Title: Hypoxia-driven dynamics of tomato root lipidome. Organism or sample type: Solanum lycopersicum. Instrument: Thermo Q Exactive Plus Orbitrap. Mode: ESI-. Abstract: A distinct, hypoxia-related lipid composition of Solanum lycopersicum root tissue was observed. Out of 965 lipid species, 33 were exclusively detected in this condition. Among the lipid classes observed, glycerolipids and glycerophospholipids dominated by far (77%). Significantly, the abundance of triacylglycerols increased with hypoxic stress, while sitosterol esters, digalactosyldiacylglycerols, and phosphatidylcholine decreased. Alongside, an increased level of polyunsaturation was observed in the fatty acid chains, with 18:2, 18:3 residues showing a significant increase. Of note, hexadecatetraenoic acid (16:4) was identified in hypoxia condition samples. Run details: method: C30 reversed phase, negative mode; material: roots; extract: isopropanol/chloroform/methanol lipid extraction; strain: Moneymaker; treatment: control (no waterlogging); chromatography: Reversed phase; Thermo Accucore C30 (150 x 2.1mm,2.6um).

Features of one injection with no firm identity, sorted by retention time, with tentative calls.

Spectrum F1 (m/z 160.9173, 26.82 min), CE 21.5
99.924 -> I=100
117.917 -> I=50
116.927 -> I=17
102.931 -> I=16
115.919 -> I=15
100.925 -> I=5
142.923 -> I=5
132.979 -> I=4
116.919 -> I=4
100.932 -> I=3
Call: Likely inorganic or metal-containing ion. (p = 0.80) The spectrum may be mixed.

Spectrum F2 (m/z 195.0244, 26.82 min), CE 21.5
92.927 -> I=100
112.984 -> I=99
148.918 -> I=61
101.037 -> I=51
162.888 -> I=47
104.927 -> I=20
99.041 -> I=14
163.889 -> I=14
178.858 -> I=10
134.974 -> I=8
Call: Likely inorganic or metal-containing ion. (p = 0.80) The spectrum may be mixed.

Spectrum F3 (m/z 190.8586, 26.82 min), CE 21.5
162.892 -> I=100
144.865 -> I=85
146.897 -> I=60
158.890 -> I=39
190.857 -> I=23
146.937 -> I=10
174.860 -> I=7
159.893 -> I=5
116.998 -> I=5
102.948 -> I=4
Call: Likely inorganic or metal-containing ion. (p = 0.80) The spectrum may be mixed.

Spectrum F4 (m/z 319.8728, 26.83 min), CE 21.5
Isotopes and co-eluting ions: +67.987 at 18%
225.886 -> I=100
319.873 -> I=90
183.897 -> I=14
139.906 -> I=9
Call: Likely inorganic or metal-containing ion. (p = 0.80)

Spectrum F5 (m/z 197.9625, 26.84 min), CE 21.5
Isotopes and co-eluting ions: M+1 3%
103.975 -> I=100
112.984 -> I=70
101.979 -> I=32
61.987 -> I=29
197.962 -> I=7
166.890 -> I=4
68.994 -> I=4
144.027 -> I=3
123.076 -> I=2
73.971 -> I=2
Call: Likely inorganic or metal-containing ion. (p = 0.80)

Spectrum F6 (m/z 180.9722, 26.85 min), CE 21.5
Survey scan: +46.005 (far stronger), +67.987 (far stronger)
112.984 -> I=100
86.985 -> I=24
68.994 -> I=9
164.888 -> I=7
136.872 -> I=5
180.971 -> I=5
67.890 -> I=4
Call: Likely inorganic or metal-containing ion. (p = 0.80)

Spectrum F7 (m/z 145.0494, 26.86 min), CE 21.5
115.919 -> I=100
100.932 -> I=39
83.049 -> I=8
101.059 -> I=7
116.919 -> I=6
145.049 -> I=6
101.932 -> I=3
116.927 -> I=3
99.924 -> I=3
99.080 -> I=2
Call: Likely inorganic or metal-containing ion. (p = 0.80) The spectrum may be mixed.

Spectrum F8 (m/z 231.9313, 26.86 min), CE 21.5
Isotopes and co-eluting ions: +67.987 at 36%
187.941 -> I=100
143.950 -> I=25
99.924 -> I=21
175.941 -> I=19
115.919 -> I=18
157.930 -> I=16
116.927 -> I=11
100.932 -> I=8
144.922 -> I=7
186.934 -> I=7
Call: Likely inorganic or metal-containing ion. (p = 0.80)
